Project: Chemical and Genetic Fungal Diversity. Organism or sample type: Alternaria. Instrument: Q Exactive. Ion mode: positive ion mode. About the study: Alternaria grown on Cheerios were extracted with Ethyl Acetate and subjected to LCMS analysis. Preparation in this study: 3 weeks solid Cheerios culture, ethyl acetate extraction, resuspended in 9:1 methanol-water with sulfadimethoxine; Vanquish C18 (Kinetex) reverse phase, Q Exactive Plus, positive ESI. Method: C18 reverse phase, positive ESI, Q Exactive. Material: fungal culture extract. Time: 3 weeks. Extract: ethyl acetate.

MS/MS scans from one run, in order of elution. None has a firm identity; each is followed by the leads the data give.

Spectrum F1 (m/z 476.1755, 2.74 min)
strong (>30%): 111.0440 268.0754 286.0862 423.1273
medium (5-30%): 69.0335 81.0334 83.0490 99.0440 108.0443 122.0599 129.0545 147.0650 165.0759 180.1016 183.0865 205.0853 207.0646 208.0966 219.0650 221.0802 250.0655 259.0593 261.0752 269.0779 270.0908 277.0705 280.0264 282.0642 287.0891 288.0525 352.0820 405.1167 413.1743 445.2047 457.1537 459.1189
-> The ion is C20H30NO12+. A better scan would help confirm this. Much of the strong signal is not assigned to this ion.

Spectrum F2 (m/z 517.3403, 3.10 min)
strong (>30%): 84.0807 [C5H10N+] 116.1068 [C6H14NO+] 481.3626 [C27H49N2O5+ (loss of HCl)]
medium (5-30%): 81.0699 [C6H9+] 120.0572 [C5H11ClN+] 123.1166 [C9H15+] 142.1224 [C8H16NO+] 166.1587 [C11H20N+] 181.1333 [C10H17N2O+] 341.0900 482.3656 517.3413 [precursor]
weak (<5%): 76.0756 [C3H10NO+] 110.0962 117.1105 146.0728 196.0968 198.1849 202.1358 205.0470 235.0594 323.0838
-> Tentative composition C27H50ClN2O5+.

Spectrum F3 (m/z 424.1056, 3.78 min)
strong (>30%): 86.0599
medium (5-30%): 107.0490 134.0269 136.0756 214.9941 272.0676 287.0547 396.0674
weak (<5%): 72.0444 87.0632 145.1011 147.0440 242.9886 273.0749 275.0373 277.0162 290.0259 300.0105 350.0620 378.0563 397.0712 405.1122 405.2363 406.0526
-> Candidate ion formulas, none certain: C19H22NO8S+ 0.83. Under C19H22NO8S+: assigned ions: 287.0547 C15H11O6+, 107.0490 C7H7O+. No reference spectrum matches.

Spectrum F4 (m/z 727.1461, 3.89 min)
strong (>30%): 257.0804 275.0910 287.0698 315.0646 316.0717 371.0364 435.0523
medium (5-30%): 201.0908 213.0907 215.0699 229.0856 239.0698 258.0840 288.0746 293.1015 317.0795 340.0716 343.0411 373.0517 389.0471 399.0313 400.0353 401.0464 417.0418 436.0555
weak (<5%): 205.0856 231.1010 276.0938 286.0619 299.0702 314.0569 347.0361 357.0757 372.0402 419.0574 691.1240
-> Candidate ion formulas, none certain: C29H31N2O20+ 0.33. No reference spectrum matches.

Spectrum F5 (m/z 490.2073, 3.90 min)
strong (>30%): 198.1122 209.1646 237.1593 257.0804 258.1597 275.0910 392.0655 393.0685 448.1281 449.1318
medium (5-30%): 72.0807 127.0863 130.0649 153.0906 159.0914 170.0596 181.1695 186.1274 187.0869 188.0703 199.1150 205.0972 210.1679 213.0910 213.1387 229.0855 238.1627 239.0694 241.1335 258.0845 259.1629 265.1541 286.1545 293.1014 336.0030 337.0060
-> Low-mass fragments fit 159.0914 C10H11N2+, 130.0649 C9H8N+, 127.0863 C6H11N2O+, 72.0807 C4H10N+. Formula: undetermined. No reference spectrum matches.

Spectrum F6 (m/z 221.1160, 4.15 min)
strong (>30%): 119.0489 [C8H7O+] 121.0646 [C8H9O+] 147.1165 [C11H15+ (loss of C2H2O3)] 175.1114 [C12H15O+ (loss of CH2O2)] 178.1222 221.1161 [precursor]
medium (5-30%): 55.0544 [C4H7+] 58.0653 69.0334 [C4H5O+] 81.0698 [C6H9+] 91.0540 [C7H7+] 93.0697 [C7H9+] 105.0697 [C8H9+] 107.0853 [C8H11+] 109.1010 [C8H13+] 113.0231 [C5H5O3+] 119.0853 [C9H11+] 123.0802 [C8H11O+ (loss of C5H6O2)] 133.1009 [C10H13+ (loss of C3H4O3)] 135.0438 [C8H7O2+ (loss of C5H10O)] 135.0802 [C9H11O+ (loss of C4H6O2)] 137.0595 [C8H9O2+ (loss of C5H8O)] 147.0802 [C10H11O+ (loss of C3H6O2)] 157.1009 [C12H13+ (loss of CH2O2 + H2O)] 159.1165 [C12H15+ (loss of CH2O3)] 161.0958 [C11H13O+ (loss of C2H4O2)] 161.1322 163.0385 [C9H7O3+ (loss of C4H10)] 175.0757 [C11H11O2+ (loss of C2H6O)] 176.1153 180.1012 185.1321 193.1217 [C12H17O2+ (loss of CO)] 203.0698 203.1063 [C13H15O2+ (loss of H2O)] 203.1425
-> Likely formula C13H16O3 ([M+H]+, ion C13H17O3+).

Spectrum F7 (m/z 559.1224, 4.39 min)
strong (>30%): 175.0751 [C11H11O2+] 191.0700 [C11H11O3+] 203.0699 [C12H11O3+] 219.0648 [C12H11O4+] 247.0596 [C13H11O5+] 313.0700 [C17H13O6+]
medium (5-30%): 151.0726 163.0732 177.0879 195.0285 [C9H7O5+] 204.0745 207.0985 220.0680 229.0492 [C13H9O4+] 230.0568 [C13H10O4+•] 273.0749 [C15H13O5+] 283.0597 [C16H11O5+] 286.0832 311.0546 [C17H11O6+] 314.0736 323.0538 [C18H11O6+] 341.0641 [C18H13O7+] 347.0905 [C21H15O5+] 364.0928 365.0576 365.1009 [C21H17O6+] 451.1168 [C28H19O6+] 469.1266 [C28H21O7+ (loss of C2H2O4)] 495.1058 [C29H19O8+ (loss of CH2O2 + H2O)] 497.1228 [C29H21O8+ (loss of CH2O3)] 513.1182 [C29H21O9+ (loss of CH2O2)] 523.1015 [C30H19O9+ (loss of 2 H2O)] 541.1129 [C30H21O10+ (loss of H2O)] 559.1241 [precursor]
weak (<5%): 201.0542 [C12H9O3+] 221.0439 [C11H9O5+]
-> Likely formula C30H22O11 ([M+H]+, ion C30H23O11+).

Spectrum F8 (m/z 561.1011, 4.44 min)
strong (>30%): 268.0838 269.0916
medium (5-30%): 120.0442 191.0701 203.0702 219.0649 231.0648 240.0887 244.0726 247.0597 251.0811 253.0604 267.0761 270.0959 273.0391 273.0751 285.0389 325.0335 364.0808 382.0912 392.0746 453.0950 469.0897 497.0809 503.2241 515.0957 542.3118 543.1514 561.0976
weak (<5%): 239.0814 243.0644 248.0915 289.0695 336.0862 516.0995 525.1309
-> The ion is C29H21O12+. A better scan would help confirm this.

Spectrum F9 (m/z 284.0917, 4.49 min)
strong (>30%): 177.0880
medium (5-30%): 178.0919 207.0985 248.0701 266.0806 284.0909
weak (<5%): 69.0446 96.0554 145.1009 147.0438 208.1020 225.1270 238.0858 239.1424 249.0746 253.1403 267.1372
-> Tentative composition C16H14NO4+. A better scan would help confirm this. Much of the strong signal is not assigned to this ion.

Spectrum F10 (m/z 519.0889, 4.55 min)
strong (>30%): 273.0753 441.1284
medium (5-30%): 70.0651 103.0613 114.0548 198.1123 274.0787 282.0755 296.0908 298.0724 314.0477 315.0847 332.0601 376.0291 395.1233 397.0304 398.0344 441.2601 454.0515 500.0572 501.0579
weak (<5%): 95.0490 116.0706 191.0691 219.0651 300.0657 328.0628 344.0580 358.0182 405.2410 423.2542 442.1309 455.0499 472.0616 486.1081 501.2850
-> Low-mass fragments fit 114.0548 C5H8NO2+, 70.0651 C4H8N+. Formula: undetermined. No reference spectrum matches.

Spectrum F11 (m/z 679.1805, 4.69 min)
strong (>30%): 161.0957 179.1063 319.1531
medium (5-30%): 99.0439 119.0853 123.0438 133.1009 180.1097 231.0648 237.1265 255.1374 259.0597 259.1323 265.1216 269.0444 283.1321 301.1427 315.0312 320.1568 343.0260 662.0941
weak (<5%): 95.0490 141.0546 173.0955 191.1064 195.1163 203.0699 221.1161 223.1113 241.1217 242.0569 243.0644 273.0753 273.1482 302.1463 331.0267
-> Low-mass fragments fit 133.1009 C10H13+, 123.0438 C7H7O2+, 119.0853 C9H11+, 99.0439 C5H7O2+. Candidate ion formulas, none certain: C26H35N2O19+ 0.08. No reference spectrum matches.

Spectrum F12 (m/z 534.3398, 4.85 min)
strong (>30%): 220.0941 [C10H15NNaO3+] 337.2342 [C18H34NaO4+] 534.3373 [precursor]
medium (5-30%): 221.0975 338.2375
weak (<5%): 253.1945 319.2234
-> Likely formula C28H49NO7 ([M+Na]+, ion C28H49NNaO7+).

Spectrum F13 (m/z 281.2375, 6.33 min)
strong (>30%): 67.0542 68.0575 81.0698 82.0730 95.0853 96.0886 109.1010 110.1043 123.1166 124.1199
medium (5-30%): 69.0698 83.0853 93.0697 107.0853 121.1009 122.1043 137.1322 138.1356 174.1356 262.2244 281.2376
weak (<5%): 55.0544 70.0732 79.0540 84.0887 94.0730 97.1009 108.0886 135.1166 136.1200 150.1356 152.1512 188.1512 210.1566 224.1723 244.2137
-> Low-mass fragments fit 81.0698 C6H9+, 69.0698 C5H9+, 67.0542 C5H7+. Formula: undetermined. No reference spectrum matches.

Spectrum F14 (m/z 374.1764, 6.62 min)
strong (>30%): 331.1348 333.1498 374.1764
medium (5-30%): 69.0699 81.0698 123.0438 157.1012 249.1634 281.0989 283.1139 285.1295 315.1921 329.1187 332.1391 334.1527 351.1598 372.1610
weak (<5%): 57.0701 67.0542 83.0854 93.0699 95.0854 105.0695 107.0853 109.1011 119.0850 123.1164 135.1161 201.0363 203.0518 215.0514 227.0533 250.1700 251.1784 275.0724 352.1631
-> Likely metal adduct ion.

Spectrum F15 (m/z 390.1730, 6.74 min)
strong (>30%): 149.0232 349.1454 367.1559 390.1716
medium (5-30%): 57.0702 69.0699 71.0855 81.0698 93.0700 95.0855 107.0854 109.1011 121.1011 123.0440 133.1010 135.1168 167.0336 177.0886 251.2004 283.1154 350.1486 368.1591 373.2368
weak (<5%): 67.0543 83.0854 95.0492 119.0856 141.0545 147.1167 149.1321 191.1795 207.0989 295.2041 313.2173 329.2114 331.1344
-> Low-mass fragments fit 135.1168 C10H15+, 133.1010 C10H13+, 123.0440 C7H7O2+, 109.1011 C8H13+, 107.0854 C8H11+, 95.0855 C7H11+, 93.0700 C7H9+, 81.0698 C6H9+, 71.0855 C5H11+, 69.0699 C5H9+, 57.0702 C4H9+. Formula: undetermined. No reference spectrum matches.

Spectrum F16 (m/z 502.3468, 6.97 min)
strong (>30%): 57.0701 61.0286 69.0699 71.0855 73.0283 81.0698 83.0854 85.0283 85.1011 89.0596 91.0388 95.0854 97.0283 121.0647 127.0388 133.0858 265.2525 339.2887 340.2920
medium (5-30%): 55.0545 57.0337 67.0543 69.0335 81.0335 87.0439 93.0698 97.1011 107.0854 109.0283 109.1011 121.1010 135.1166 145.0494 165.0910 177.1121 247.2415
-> Low-mass fragments fit 165.0910 C10H13O2+, 145.0494 C6H9O4+, 135.1166 C10H15+, 133.0858 C6H13O3+, 127.0388 C6H7O3+, 121.0647 C8H9O+, 109.1011 C8H13+, 109.0283 C6H5O2+, 107.0854 C8H11+, 97.1011 C7H13+, 97.0283 C5H5O2+, 95.0854 C7H11+, 93.0698 C7H9+, 91.0388 C3H7O3+, 89.0596 C4H9O2+, 87.0439 C4H7O2+, 85.1011 C6H13+, 85.0283 C4H5O2+, 83.0854 C6H11+, 81.0698 C6H9+, 81.0335 C5H5O+, 73.0283 C3H5O2+, 71.0855 C5H11+, 69.0699 C5H9+, 69.0335 C4H5O+, 67.0543 C5H7+, 61.0286 C2H5O2+, 57.0701 C4H9+, 57.0337 C3H5O+, 55.0545 C4H7+. Formula: undetermined. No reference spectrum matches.
